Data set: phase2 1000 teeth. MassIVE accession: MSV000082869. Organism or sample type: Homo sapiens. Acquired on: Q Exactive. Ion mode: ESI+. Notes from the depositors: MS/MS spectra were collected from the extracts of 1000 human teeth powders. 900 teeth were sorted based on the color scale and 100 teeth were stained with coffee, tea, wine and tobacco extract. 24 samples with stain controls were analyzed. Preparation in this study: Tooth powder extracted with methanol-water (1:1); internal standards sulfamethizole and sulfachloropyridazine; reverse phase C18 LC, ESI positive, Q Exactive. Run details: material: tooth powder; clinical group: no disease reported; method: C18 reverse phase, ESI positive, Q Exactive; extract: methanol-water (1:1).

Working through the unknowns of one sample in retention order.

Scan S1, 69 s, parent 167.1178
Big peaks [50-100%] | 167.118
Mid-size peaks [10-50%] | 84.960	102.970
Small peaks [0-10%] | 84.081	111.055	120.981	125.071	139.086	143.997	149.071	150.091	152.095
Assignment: Ion formula probably C9H15N2O+. Another ion of the same compound would help confirm this.

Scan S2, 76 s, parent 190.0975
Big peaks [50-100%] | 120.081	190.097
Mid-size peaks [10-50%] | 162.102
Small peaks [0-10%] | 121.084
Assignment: C10H12N3O+; most likely C10H11N3O as [M+H]+. No structure assigned. This scan alone may not settle the call. (p = 0.89).
Annotated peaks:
  190.097 C10H12N3O+ precursor
  162.102 C9H12N3+
  120.081 C8H10N+
Structure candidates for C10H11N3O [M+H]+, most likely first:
  2-amino-4-benzyl-1,4-dihydroimidazol-5-one, NC1=NC(Cc2ccccc2)C(=O)N1: 0.12
  something else: 0.88

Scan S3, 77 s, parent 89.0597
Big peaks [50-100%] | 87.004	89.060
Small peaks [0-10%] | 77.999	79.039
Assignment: The ion is C4H9O2+. This scan alone may not settle the call.
